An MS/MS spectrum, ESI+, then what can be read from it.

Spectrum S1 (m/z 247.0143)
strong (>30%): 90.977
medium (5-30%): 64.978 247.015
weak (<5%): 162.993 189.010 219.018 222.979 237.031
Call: Likely inorganic or metal-containing ion. It comes off at 34 s.

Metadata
Organism: Ceratotherium simum
Instrument: Q Exactive
This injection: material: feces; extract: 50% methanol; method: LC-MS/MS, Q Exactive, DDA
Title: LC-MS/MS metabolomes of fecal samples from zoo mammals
